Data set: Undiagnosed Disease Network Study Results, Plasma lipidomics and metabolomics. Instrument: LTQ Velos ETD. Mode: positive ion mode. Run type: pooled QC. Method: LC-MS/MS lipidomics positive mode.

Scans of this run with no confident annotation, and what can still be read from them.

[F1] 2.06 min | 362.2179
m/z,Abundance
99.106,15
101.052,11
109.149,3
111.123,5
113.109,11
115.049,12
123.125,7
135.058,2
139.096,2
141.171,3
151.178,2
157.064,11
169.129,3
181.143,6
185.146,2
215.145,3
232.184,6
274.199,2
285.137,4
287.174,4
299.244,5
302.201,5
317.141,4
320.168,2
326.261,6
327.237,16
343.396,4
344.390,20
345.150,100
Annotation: The ion is C17H32NO7+. A better scan would help confirm this. Much of the strong signal is not assigned to this ion.

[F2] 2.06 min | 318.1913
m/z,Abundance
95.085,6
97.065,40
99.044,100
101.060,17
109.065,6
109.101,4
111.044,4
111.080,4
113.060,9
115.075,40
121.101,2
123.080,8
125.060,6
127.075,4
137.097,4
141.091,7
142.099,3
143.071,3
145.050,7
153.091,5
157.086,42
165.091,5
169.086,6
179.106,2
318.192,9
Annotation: Likely formula C15H24O6 ([M+NH4]+, ion C15H28NO6+).
Ranked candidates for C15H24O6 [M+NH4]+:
CC=COC1C(C2COC(C)(C)O2)OC2OC(C)(C)OC21 (0.11)
none of these (0.89)

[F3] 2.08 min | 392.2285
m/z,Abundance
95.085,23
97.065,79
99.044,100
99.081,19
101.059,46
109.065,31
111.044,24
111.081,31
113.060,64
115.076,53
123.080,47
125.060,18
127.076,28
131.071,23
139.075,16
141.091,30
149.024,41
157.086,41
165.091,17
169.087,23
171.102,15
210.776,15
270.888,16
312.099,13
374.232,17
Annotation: Best ion formula, uncertain: C18H34NO8+.

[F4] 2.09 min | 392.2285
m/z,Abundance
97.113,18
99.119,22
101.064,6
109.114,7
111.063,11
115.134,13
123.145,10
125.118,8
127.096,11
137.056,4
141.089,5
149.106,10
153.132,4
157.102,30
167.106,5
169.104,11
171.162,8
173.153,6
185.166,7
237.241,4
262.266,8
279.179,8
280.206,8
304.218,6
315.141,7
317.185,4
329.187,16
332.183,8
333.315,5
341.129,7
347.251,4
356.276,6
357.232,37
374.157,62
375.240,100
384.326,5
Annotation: Best ion formula, uncertain: C18H34NO8+. A better scan would help confirm this. Much of the strong signal is not assigned to this ion.

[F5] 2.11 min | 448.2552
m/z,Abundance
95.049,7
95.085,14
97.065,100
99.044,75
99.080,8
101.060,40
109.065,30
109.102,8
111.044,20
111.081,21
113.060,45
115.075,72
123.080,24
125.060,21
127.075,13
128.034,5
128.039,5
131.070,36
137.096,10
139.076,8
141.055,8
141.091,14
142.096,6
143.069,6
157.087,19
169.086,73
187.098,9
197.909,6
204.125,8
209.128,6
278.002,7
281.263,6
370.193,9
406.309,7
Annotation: Fragments: 169.086 C9H13O3+, 115.075 C6H11O2+, 113.060 C6H9O2+, 101.060 C5H9O2+, 99.044 C5H7O2+, 97.065 C6H9O+. Best ion formula, uncertain: C21H38NO9+.

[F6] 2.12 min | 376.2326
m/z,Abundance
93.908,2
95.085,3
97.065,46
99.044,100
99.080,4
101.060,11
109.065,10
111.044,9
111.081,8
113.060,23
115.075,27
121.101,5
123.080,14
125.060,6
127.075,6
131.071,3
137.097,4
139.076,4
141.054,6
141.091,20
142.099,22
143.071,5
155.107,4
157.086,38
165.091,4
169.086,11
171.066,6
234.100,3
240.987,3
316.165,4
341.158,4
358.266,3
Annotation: Fragments with one fitting formula: 157.086 C8H13O3+, 115.075 C6H11O2+, 113.060 C6H9O2+, 99.044 C5H7O2+, 97.065 C6H9O+. Candidate ion formulas, none certain: C18H34NO7+ (97% of fragment height).

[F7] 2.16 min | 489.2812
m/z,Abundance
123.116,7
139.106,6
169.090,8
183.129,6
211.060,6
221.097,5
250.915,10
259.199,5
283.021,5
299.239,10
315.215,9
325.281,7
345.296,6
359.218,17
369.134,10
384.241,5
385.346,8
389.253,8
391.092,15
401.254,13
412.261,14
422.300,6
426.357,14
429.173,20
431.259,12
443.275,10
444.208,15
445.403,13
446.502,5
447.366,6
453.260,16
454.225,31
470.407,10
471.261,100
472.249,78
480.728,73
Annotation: Losses from the precursor: 2 H2O to 453.260. Fragments with one fitting formula: 123.116 C9H15+.

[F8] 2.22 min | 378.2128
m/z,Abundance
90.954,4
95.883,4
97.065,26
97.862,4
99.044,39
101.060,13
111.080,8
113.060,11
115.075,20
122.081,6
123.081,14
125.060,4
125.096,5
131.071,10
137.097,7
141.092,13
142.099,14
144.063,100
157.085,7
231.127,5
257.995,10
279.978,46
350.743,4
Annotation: Best ion formula, uncertain: C17H32NO8+. This spectrum alone may not be enough to confirm it.

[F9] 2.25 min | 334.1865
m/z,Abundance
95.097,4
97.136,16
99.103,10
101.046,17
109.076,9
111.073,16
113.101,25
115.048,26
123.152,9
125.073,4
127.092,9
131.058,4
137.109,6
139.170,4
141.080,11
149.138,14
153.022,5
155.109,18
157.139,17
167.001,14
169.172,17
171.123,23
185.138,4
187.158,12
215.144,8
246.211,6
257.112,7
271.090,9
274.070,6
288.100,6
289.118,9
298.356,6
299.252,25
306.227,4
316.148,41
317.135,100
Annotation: The ion is C15H28NO7+. A better scan would help confirm this. Much of the strong signal is not assigned to this ion.

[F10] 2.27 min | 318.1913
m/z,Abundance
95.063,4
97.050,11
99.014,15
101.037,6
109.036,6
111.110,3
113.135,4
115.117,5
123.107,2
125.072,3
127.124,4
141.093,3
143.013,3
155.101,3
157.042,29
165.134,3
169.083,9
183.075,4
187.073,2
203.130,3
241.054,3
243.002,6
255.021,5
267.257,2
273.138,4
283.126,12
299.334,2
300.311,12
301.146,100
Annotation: The ion is C15H28NO6+. A better scan would help confirm this. Much of the strong signal is not assigned to this ion.

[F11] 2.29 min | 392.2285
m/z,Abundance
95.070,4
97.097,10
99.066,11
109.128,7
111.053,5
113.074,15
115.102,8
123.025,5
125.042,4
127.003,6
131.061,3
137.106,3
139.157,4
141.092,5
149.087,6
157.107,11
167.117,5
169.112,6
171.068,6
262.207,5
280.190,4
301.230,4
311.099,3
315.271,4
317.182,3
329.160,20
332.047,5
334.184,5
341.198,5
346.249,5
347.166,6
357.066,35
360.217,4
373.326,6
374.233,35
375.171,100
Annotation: Best ion formula, uncertain: C18H34NO8+. A better scan would help confirm this. Much of the strong signal is not assigned to this ion.

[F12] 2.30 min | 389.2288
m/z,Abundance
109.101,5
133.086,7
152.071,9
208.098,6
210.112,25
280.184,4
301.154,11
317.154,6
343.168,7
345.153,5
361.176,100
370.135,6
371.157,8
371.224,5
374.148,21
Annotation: Fragments with one fitting formula: 152.071 C8H10NO2+, 133.086 C6H13O3+.

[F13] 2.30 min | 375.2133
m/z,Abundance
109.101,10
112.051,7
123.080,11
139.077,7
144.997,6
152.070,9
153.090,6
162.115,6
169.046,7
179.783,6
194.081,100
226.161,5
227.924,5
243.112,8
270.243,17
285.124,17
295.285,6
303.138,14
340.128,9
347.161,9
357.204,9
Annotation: Fragments with one fitting formula: 123.080 C8H11O+, 112.051 C4H6N3O+, 109.101 C8H13+. Candidate ion formulas, none certain: C17H31N2O7+ (37% of fragment height); C18H27N6O3+ (56% of fragment height).

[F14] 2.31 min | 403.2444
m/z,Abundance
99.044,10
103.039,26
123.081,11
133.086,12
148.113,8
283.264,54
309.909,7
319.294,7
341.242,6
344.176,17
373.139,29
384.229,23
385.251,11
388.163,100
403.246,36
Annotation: Fragments with one fitting formula: 148.113 C10H14N+, 133.086 C6H13O3+, 123.081 C8H11O+, 103.039 C4H7O3+, 99.044 C5H7O2+.

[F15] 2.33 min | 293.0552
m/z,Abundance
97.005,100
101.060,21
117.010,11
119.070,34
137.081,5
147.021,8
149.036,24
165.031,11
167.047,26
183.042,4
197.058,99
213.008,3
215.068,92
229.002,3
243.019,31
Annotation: Reads as inorganic or metal-containing ion. A better scan would help confirm this.
